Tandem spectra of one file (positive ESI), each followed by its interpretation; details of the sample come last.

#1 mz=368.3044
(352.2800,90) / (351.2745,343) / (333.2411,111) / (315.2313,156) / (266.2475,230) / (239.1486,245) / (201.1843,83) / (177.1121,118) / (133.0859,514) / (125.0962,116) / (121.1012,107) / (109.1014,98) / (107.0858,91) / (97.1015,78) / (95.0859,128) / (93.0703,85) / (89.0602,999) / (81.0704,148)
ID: Low-mass fragments fit 121.1012 C9H13+, 109.1014 C8H13+, 107.0858 C8H11+, 97.1015 C7H13+, 95.0859 C7H11+, 93.0703 C7H9+, 89.0602 C4H9O2+, 81.0704 C6H9+. It comes off at 4.8 min.

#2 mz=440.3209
(338.3045,112) / (323.2574,309) C20H35O3+ / (186.1566,148) / (185.1533,999) C11H21O2+ / (133.0859,26) / (109.1013,28) / (95.0859,37) / (89.0601,45) C4H9O2+ / (81.0703,38)
ID: [M+NH4]+ of C21H42O8; best candidate, uncertain: CCCCCCCCC(=O)OCCOCCOCCOCCOCCOCCO. Likely class: Fatty Acyls. (p = 0.51). It comes off at 4.9 min.
Chance of each structure for C21H42O8 [M+NH4]+: 0.51 CCCCCCCCC(=O)OCCOCCOCCOCCOCCOCCO | 0.49 not listed

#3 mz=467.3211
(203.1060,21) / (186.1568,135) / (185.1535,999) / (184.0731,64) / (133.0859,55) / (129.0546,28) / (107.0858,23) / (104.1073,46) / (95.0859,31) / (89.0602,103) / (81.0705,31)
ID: Ranked ion formulas (unconfirmed): C23H47O9+, score 0.51. If right, neutral C23H46O9, [M+H]+. Assuming C23H47O9+: assigned ions: 185.1535 C11H21O2+, 89.0602 C4H9O2+. It comes off at 4.9 min.

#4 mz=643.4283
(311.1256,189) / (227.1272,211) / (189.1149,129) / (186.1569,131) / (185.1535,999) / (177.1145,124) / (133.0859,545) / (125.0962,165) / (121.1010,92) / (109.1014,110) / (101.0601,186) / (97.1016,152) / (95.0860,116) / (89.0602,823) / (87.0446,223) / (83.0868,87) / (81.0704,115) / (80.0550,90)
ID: Low-mass fragments fit 121.1010 C9H13+, 109.1014 C8H13+, 101.0601 C5H9O2+, 97.1016 C7H13+, 95.0860 C7H11+, 89.0602 C4H9O2+, 87.0446 C4H7O2+, 81.0704 C6H9+. It comes off at 5.0 min.

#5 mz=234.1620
(234.1616,999) C12H25ClNO+ precursor / (198.1850,214) C12H24NO+ (loss of HCl) / (181.1585,177) / (163.1479,402) / (125.0963,70) C8H13O+ / (121.1027,153) / (114.0915,126) C6H12NO+ / (111.0806,131) C7H11O+ / (109.1027,82) / (107.0858,165) C8H11+ / (100.0760,151) C5H10NO+ / (97.1015,301) C7H13+ / (97.0652,113) C6H9O+ / (95.0859,155) C7H11+ / (93.0702,92) C7H9+ / (86.0614,77) / (83.0860,373) C6H11+ / (81.0704,187) C6H9+
ID: Tentative composition C12H25ClNO+. (p = 0.79). It comes off at 5.0 min.

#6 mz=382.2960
(348.2601,215) / (347.2644,804) / (346.2736,286) C22H36NO2+ (loss of 2 H2O) / (343.1305,455) / (330.2500,328) / (329.2531,999) / (319.2684,221) / (213.0367,241) / (159.1166,233) C12H15+ / (135.1167,408) C10H15+ / (133.1028,199) / (121.1012,400) C9H13+ / (119.0857,237) C9H11+ / (109.1014,345) C8H13+ / (107.0857,302) C8H11+ / (95.0859,518) C7H11+ / (93.0703,283) C7H9+ / (81.0704,474) C6H9+
ID: Ion formula C22H40NO4+; adduct and structure open. (p = 0.96). It comes off at 5.0 min.

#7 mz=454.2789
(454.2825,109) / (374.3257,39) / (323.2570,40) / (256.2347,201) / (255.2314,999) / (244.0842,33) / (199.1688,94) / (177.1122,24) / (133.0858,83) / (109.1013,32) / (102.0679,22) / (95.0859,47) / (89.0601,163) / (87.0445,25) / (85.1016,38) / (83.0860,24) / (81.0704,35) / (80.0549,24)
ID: Ranked ion formulas (unconfirmed): C24H40NO7+, score 0.55. Assuming C24H40NO7+: fragments: 323.2570 C20H35O3+, 255.2314 C16H31O2+, 199.1688 C12H23O2+, 95.0859 C7H11+. It comes off at 5.1 min.

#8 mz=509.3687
(228.2036,177) / (227.2002,999) C14H27O2+ / (133.0858,60) / (89.0601,108) C4H9O2+
ID: Tentative composition C26H53O9+. (p = 0.74). It comes off at 5.4 min.

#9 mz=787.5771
(447.3463,24) / (285.2783,26) / (269.2471,30) / (221.1380,24) / (177.1119,148) C8H17O4+ / (175.0962,21) / (134.0892,35) / (133.0859,514) / (131.0702,39) / (117.0911,116) C6H13O2+ / (111.1171,27) / (99.1172,21) / (97.1015,47) C7H13+ / (90.0634,40) / (89.0601,999) C4H9O2+ / (87.0445,158) C4H7O2+ / (85.1017,166) C6H13+ / (83.0860,37)
ID: Tentatively CCCCCCCCCCCCCCOCCOCCOCCOCCOCCOCCOCCOCCOCCOCCOCCOCCOCCO or a related isomer (C40H82O14, [M+H]+). Likely class: Organooxygen compounds. (p = 0.63). It comes off at 5.7 min.
Chance of each structure for C40H82O14 [M+H]+: 0.63 CCCCCCCCCCCCCCOCCOCCOCCOCCOCCOCCOCCOCCOCCOCCOCCOCCOCCO | 0.37 not listed

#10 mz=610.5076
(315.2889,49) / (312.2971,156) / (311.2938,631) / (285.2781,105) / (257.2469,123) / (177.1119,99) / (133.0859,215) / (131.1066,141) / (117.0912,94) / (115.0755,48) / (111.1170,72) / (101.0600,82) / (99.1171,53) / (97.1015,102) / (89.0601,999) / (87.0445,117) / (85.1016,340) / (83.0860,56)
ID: Low-mass fragments fit 111.1170 C8H15+, 101.0600 C5H9O2+, 99.1171 C7H15+, 97.1015 C7H13+, 89.0601 C4H9O2+, 87.0445 C4H7O2+, 85.1016 C6H13+, 83.0860 C6H11+. It comes off at 6.0 min.

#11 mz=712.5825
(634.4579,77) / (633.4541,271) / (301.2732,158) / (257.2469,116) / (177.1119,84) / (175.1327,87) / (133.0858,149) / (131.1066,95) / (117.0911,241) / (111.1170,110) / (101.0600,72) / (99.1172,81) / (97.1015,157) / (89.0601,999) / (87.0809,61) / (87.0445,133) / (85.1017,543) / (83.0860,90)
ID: Low-mass fragments fit 111.1170 C8H15+, 101.0600 C5H9O2+, 99.1172 C7H15+, 97.1015 C7H13+, 89.0601 C4H9O2+, 87.0809 C5H11O+, 87.0445 C4H7O2+, 85.1017 C6H13+, 83.0860 C6H11+. It comes off at 6.1 min.

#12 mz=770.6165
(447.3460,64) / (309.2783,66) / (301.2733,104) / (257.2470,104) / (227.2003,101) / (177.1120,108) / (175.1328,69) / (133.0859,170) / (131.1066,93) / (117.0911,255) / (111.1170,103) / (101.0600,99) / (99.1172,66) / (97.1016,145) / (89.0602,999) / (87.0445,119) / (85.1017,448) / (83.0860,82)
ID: Low-mass fragments fit 111.1170 C8H15+, 101.0600 C5H9O2+, 99.1172 C7H15+, 97.1016 C7H13+, 89.0602 C4H9O2+, 87.0445 C4H7O2+, 85.1017 C6H13+, 83.0860 C6H11+. It comes off at 6.2 min.

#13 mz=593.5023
(515.3911,248) / (447.3462,46) / (343.3208,45) C21H43O3+ / (309.2783,63) C20H37O2+ / (285.2785,67) C18H37O2+ / (177.1118,51) / (147.1015,42) C7H15O3+ / (133.0859,165) / (131.1066,167) C7H15O2+ / (117.0912,111) C6H13O2+ / (111.1170,44) C8H15+ / (101.0601,59) C5H9O2+ / (97.1016,77) C7H13+ / (90.0635,54) / (89.0602,999) / (87.0445,117) C4H7O2+ / (85.1017,348) C6H13+ / (83.0860,59) C6H11+
ID: Likely formula C33H68O8 ([M+H]+, ion C33H69O8+). Likely class: Organooxygen compounds. (p = 0.84). It comes off at 6.4 min.
Chance of each structure for C33H68O8 [M+H]+: 0.10 CCCCCCCCCCCCCCCOCC(C)OCC(C)OCC(C)OCC(C)OCCOCCOCCO | 0.09 CCCCCCCCCCCCCCOCC(C)OCC(C)OCC(C)OCC(C)OCC(C)OCCOCCO | 0.81 not listed

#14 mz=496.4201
(480.4062,81) / (479.4028,97) / (447.3510,23) / (283.1802,123) / (177.1148,193) / (171.0164,28) / (134.0909,36) / (133.0859,507) / (117.0922,38) / (112.0882,42) / (107.0714,33) / (97.1022,26) / (90.0642,34) / (89.0601,999) / (87.0452,80) / (85.1017,240) C6H13+ / (85.0770,37) / (83.0867,36)
ID: Tentatively 3,6,9,12,15,18-Hexaoxadotriacontan-1-ol, CCCCCCCCCCCCCCOCCOCCOCCOCCOCCOCCO or a related isomer (C26H54O7, [M+NH4]+). Likely class: Organooxygen compounds. (p = 0.58). It comes off at 6.9 min.
Chance of each structure for C26H54O7 [M+NH4]+: 0.58 3,6,9,12,15,18-Hexaoxadotriacontan-1-ol, CCCCCCCCCCCCCCOCCOCCOCCOCCOCCOCCO | 0.42 not listed

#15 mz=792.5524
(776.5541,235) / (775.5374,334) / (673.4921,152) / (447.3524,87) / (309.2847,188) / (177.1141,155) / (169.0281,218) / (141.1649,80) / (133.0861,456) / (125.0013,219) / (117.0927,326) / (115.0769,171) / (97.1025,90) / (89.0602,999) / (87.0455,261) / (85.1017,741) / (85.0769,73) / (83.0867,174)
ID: Low-mass fragments fit 89.0602 C4H9O2+, 85.1017 C6H13+, 85.0769 C4H9N2+. It comes off at 7.5 min.

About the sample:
Listed for the study as a whole: Homo sapiens, environmental samples
Instrument: Orbitrap (Q-Exactive)
Preparation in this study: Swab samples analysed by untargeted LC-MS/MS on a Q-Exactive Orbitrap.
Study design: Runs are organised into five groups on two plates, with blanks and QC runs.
Sample: material: swab
Repository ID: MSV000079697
